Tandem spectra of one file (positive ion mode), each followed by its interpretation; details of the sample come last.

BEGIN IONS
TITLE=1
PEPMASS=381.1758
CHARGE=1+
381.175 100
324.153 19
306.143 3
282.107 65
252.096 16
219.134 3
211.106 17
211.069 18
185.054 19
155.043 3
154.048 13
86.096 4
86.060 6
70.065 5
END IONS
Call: Likely formula C15H26N4O6 ([M+Na]+, ion C15H26N4NaO6+). Another ion of the same compound would help confirm this. Confidence 0.88. Elutes at 114 s.
Peaks:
- 381.175: precursor
- 324.153: C13H23N3NaO5+ (C2H3NO lost)
- 306.143: C13H21N3NaO4+ (C2H5NO2 lost)
- 282.107: C10H17N3NaO5+ (C5H9NO lost)
- 252.096: C9H15N3NaO4+
- 219.134: C9H19N2O4+
- 211.106: C8H16N2NaO3+
- 211.069: C7H12N2NaO4+
- 185.054: C5H10N2NaO4+
- 155.043: C4H8N2NaO3+
- 154.048: C5H9NNaO3+
- 86.096: C5H12N+
- 86.060: C4H8NO+
- 70.065: C4H8N+

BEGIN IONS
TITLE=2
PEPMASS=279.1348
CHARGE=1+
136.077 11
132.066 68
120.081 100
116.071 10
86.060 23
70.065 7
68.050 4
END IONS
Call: [M+H]+ of C14H18N2O4; a weak lead is tyrosyl-proline, NC(Cc1ccc(O)cc1)C(=O)N1CCCC1C(=O)O or something close to it. Confidence 0.62. Elutes at 114 s.
Peaks:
- 136.077: C8H10NO+
- 132.066: C5H10NO3+
- 120.081: C8H10N+
- 116.071: C5H10NO2+
- 86.060: C4H8NO+
- 70.065: C4H8N+
- 68.050: C4H6N+
Ranked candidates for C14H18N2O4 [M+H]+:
- tyrosyl-proline, NC(Cc1ccc(O)cc1)C(=O)N1CCCC1C(=O)O (62%)
- NC(Cc1ccccc1)C(=O)N1CC(O)CC1C(=O)O (4%)
- not listed (34%)

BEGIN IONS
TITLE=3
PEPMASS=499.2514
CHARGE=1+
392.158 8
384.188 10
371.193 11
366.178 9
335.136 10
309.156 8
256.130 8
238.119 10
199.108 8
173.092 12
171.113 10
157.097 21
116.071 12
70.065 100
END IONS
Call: Ion formula probably C21H35N6O8+. A better scan would help confirm this. Confidence 0.64. Elutes at 114 s.
Peaks:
- 384.188: C16H26N5O6+
- 371.193: C16H27N4O6+
- 366.178: C16H24N5O5+
- 335.136: C15H19N4O5+
- 309.156: C14H21N4O4+
- 256.130: C11H18N3O4+
- 238.119: C11H16N3O3+
- 199.108: C9H15N2O3+
- 173.092: C7H13N2O3+
- 171.113: C8H15N2O2+
- 157.097: C7H13N2O2+
- 116.071: C5H10NO2+
- 70.065: C4H8N+

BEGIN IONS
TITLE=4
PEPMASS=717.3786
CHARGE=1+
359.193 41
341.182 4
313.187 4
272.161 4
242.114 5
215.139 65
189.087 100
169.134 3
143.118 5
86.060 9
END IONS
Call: Likely formula C15H26N4O6 ([2M+H]+, ion C30H53N8O12+). Likely class: Carboxylic acids and derivatives. Another ion of the same compound would help confirm this. Confidence 0.89. Elutes at 115 s.
Peaks:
- 242.114: C10H16N3O4+
- 215.139: C10H19N2O3+
- 189.087: C7H13N2O4+
- 143.118: C7H15N2O+
- 86.060: C4H8NO+

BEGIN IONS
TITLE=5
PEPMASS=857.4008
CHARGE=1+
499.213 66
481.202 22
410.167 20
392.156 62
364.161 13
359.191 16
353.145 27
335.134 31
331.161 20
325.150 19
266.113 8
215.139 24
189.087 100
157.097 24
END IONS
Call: By mass alone: 157.097 C7H13N2O2+. Elutes at 115 s.

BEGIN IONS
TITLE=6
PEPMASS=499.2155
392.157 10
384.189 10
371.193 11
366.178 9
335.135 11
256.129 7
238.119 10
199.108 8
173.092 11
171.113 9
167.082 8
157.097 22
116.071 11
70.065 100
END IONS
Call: Ion formula probably C20H31N6O9+. Confidence 0.50. Elutes at 115 s.
Peaks:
- 392.157: C17H22N5O6+
- 384.189: C16H26N5O6+
- 371.193: C16H27N4O6+
- 366.178: C16H24N5O5+
- 335.135: C15H19N4O5+
- 256.129: C11H18N3O4+
- 238.119: C11H16N3O3+
- 199.108: C9H15N2O3+
- 173.092: C7H13N2O3+
- 171.113: C8H15N2O2+
- 167.082: C8H11N2O2+
- 157.097: C7H13N2O2+
- 116.071: C5H10NO2+
- 70.065: C4H8N+

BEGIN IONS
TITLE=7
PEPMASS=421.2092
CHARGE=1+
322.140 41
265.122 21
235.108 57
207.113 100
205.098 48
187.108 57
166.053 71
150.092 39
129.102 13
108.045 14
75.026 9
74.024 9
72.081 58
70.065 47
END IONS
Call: By mass alone: 150.092 C9H12NO+, 129.102 C6H13N2O+, 108.045 C6H6NO+, 74.024 C2H4NO2+, 72.081 C4H10N+, 70.065 C4H8N+. Possible markers: 70.065 (proline immonium). Elutes at 116 s.

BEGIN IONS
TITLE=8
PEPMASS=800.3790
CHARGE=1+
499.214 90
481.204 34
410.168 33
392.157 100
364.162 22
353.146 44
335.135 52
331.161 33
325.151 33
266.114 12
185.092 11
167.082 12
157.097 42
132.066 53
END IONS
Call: By mass alone: 167.082 C8H11N2O2+, 157.097 C7H13N2O2+, 132.066 C5H10NO3+. Elutes at 116 s.

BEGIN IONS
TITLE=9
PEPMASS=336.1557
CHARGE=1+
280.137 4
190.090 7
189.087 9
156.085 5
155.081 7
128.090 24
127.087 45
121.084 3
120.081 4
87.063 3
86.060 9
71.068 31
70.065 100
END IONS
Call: [M+H]+ of C16H21N3O5; a weak lead is Gly-Pro-Tyr, NCC(=O)N1CCCC1C(=O)NC(Cc1ccc(O)cc1)C(=O)O or something close to it. Confidence 0.65. Elutes at 116 s.
Peaks:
- 189.087: C7H13N2O4+
- 155.081: C7H11N2O2+
- 127.087: C6H11N2O+
- 120.081: C8H10N+
- 86.060: C4H8NO+
- 70.065: C4H8N+
Ranked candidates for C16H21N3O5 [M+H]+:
- Gly-Pro-Tyr, NCC(=O)N1CCCC1C(=O)NC(Cc1ccc(O)cc1)C(=O)O (65%)
- not listed (35%)

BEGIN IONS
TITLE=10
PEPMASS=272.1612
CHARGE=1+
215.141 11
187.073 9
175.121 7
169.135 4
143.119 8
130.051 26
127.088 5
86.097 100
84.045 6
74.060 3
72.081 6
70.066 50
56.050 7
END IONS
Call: Ion formula probably C12H22N3O4+. Confidence 0.74. Elutes at 116 s.
Peaks:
- 130.051: C5H8NO3+
- 127.088: C6H11N2O+
- 86.097: C5H12N+
- 84.045: C4H6NO+
- 72.081: C4H10N+
- 70.066: C4H8N+
- 56.050: C3H6N+

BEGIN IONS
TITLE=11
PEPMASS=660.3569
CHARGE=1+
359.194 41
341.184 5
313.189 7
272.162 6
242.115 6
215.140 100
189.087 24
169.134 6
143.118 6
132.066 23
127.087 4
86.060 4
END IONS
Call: Ion formula probably C28H50N7O11+. This spectrum alone may not be enough to confirm it. Confidence 0.59. Elutes at 116 s.
Peaks:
- 272.162: C13H18N7+
- 215.140: C10H19N2O3+
- 189.087: C7H13N2O4+
- 169.134: C9H17N2O+
- 143.118: C7H15N2O+
- 132.066: C5H10NO3+

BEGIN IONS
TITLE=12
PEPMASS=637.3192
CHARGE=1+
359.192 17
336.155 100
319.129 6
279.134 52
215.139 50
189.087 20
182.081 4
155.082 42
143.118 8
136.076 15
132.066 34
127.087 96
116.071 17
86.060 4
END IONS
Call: By mass alone: 155.082 C7H11N2O2+, 143.118 C7H15N2O+, 136.076 C8H10NO+, 132.066 C5H10NO3+, 127.087 C6H11N2O+, 116.071 C5H10NO2+. Possible markers: 136.076 (tyrosine immonium). Elutes at 117 s.

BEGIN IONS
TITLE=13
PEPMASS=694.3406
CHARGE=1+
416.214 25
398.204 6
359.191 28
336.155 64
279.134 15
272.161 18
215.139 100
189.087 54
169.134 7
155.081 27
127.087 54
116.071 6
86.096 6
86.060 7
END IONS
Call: By mass alone: 169.134 C9H17N2O+, 155.081 C7H11N2O2+, 127.087 C6H11N2O+, 116.071 C5H10NO2+, 86.096 C5H12N+, 86.060 C4H8NO+. Candidate ion formulas, none certain: C30H52N3O15+ (score 0.10, explains 100%). Elutes at 117 s.

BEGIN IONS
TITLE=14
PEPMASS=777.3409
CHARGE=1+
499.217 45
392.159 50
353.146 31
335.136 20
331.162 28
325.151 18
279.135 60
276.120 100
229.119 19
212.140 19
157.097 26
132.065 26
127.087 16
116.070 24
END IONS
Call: By mass alone: 157.097 C7H13N2O2+, 132.065 C5H10NO3+, 127.087 C6H11N2O+, 116.070 C5H10NO2+. Elutes at 117 s.

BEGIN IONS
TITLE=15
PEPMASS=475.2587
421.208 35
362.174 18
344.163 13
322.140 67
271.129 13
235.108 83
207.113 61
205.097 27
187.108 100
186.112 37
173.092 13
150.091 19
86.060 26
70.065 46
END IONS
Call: By mass alone: 173.092 C7H13N2O3+, 150.091 C9H12NO+, 86.060 C4H8NO+, 70.065 C4H8N+. Possible markers: 70.065 (proline immonium). Elutes at 117 s.

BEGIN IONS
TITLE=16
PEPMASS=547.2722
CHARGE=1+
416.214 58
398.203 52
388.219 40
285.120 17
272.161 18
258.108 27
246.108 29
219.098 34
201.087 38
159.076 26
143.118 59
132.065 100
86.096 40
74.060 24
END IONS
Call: By mass alone: 159.076 C6H11N2O3+, 143.118 C7H15N2O+, 132.065 C5H10NO3+, 86.096 C5H12N+, 74.060 C3H8NO+. Elutes at 117 s.

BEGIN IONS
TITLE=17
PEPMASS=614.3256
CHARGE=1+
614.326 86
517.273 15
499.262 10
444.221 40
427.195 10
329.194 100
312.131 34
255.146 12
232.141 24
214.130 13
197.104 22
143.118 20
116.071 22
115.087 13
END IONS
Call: By mass alone: 143.118 C7H15N2O+, 116.071 C5H10NO2+, 115.087 C5H11N2O+. Elutes at 118 s.

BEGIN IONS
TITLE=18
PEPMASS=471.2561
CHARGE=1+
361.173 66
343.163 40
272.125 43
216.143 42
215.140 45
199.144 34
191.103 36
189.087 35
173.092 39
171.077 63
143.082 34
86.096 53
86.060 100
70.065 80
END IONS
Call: Likely formula C20H34N6O7 ([M+H]+, ion C20H35N6O7+). A better scan would help confirm this. Confidence 0.85. Elutes at 118 s.
Peaks:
- 361.173: C14H25N4O7+
- 272.125: C13H20O6+•
- 215.140: C10H19N2O3+
- 199.144: C10H19N2O2+
- 191.103: C7H15N2O4+
- 189.087: C7H13N2O4+
- 173.092: C7H13N2O3+
- 171.077: C7H11N2O3+
- 143.082: C6H11N2O2+
- 86.096: C5H12N+
- 86.060: C4H8NO+
- 70.065: C4H8N+

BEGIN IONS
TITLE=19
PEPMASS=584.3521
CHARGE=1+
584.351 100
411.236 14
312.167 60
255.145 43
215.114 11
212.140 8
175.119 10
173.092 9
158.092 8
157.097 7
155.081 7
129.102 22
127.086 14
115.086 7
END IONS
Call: By mass alone: 173.092 C7H13N2O3+, 158.092 C6H12N3O2+, 157.097 C7H13N2O2+, 129.102 C6H13N2O+, 127.086 C6H11N2O+, 115.086 C5H11N2O+. Candidate ion formulas, none certain: C25H46N9O7+ (score 0.18, explains 100%). Elutes at 118 s.

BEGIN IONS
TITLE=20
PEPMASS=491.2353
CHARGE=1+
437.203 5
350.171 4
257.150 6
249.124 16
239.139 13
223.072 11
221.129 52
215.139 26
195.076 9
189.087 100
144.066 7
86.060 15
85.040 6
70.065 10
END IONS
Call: By mass alone: 144.066 C6H10NO3+, 86.060 C4H8NO+, 85.040 C3H5N2O+, 70.065 C4H8N+. Candidate ion formulas, none certain: C20H35N4O10+ (score 0.34, explains 100%). Elutes at 119 s.

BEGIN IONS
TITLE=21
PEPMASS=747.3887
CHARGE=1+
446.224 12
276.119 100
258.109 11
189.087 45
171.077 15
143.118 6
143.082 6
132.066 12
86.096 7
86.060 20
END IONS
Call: By mass alone: 171.077 C7H11N2O3+, 143.118 C7H15N2O+, 143.082 C6H11N2O2+, 132.066 C5H10NO3+, 86.096 C5H12N+, 86.060 C4H8NO+. Elutes at 119 s.

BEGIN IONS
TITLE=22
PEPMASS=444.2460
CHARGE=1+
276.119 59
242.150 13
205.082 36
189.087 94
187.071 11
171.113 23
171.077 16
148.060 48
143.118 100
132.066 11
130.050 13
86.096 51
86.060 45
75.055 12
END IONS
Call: Likely formula C19H33N5O7 ([M+H]+, ion C19H34N5O7+). A better scan would help confirm this. Confidence 0.81. Elutes at 120 s.
Peaks:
- 276.119: C10H18N3O6+
- 242.150: C11H20N3O3+
- 205.082: C7H13N2O5+
- 189.087: C7H13N2O4+
- 187.071: C7H11N2O4+
- 171.113: C8H15N2O2+
- 171.077: C7H11N2O3+
- 148.060: C5H10NO4+
- 143.118: C7H15N2O+
- 132.066: C5H10NO3+
- 130.050: C5H8NO3+
- 86.096: C5H12N+
- 86.060: C4H8NO+
- 75.055: C2H7N2O+

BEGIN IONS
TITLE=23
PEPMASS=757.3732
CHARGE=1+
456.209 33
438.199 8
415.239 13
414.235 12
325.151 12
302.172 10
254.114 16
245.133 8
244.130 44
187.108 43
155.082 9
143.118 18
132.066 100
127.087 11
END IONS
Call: By mass alone: 155.082 C7H11N2O2+, 143.118 C7H15N2O+, 132.066 C5H10NO3+, 127.087 C6H11N2O+. Elutes at 121 s.

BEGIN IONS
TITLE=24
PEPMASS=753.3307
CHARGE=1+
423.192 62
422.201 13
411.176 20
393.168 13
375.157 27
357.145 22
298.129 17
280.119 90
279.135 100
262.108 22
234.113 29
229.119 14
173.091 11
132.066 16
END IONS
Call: By mass alone: 132.066 C5H10NO3+. Elutes at 121 s.

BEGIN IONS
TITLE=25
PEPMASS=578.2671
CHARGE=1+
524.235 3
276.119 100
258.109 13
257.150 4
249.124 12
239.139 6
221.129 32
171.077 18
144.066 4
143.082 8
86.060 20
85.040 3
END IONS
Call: Ion formula probably C23H40N5O12+. A better scan would help confirm this. Confidence 0.73. Elutes at 122 s.
Peaks:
- 276.119: C10H18N3O6+
- 258.109: C10H16N3O5+
- 257.150: C12H21N2O4+
- 249.124: C13H17N2O3+
- 239.139: C12H19N2O3+
- 221.129: C12H17N2O2+
- 171.077: C7H11N2O3+
- 143.082: C6H11N2O2+
- 86.060: C4H8NO+

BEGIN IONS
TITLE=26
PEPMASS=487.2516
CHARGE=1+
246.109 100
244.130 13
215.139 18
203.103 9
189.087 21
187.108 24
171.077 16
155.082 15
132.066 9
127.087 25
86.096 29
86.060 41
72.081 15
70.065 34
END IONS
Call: Likely formula C20H34N6O8 ([M+H]+, ion C20H35N6O8+). Confidence 0.76. Elutes at 122 s.
Peaks:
- 246.109: C9H16N3O5+
- 244.130: C10H18N3O4+
- 215.139: C10H19N2O3+
- 203.103: C8H15N2O4+
- 189.087: C7H13N2O4+
- 187.108: C8H15N2O3+
- 171.077: C7H11N2O3+
- 155.082: C7H11N2O2+
- 132.066: C5H10NO3+
- 127.087: C6H11N2O+
- 86.096: C5H12N+
- 86.060: C4H8NO+
- 72.081: C4H10N+
- 70.065: C4H8N+

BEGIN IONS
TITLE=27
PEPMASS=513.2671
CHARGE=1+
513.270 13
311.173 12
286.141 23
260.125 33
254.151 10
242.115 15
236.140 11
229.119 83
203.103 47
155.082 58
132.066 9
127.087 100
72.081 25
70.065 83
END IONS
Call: Likely formula C22H36N6O8 ([M+H]+, ion C22H37N6O8+). Confidence 0.73. Elutes at 122 s.
Peaks:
- 513.270: precursor
- 311.173: C16H25NO5+•
- 286.141: C14H22O6+•
- 254.151: C12H20N3O3+
- 242.115: C10H16N3O4+
- 236.140: C12H18N3O2+
- 155.082: C7H11N2O2+
- 132.066: C5H10NO3+
- 127.087: C6H11N2O+
- 72.081: C4H10N+
- 70.065: C4H8N+
Ranked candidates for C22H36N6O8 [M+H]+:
- CC(C)C(NC(=O)C1CCCN1C(=O)CN)C(=O)NCC(=O)N1CCCC1C(=O)NC(CO)C(=O)O (15%)
- CC(NC(=O)C1CC(O)CN1C(=O)CNC(=O)C(NC(=O)C1CCCN1C(=O)CN)C(C)C)C(=O)O (in silico) (9%)
- not listed (76%)

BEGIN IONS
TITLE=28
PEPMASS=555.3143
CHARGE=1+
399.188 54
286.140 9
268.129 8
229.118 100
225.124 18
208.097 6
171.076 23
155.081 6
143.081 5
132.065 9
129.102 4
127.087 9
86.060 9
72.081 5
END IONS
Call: By mass alone: 171.076 C7H11N2O3+, 155.081 C7H11N2O2+, 143.081 C6H11N2O2+, 132.065 C5H10NO3+, 127.087 C6H11N2O+, 86.060 C4H8NO+, 72.081 C4H10N+. Candidate ion formulas, none certain: C25H43N6O8+ (score 0.49, explains 100%). Elutes at 123 s.

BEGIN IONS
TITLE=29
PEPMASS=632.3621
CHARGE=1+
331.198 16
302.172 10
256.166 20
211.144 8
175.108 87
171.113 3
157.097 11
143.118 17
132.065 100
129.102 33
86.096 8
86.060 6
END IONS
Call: By mass alone: 157.097 C7H13N2O2+, 143.118 C7H15N2O+, 132.065 C5H10NO3+, 129.102 C6H13N2O+, 86.096 C5H12N+, 86.060 C4H8NO+. Elutes at 123 s.

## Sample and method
Source: Burkholderia
Instrument: Orbitrap ID-X
This injection: medium: 2S4G; method: Orbitrap ID-X LC-MS/MS; extract: butanol
Title: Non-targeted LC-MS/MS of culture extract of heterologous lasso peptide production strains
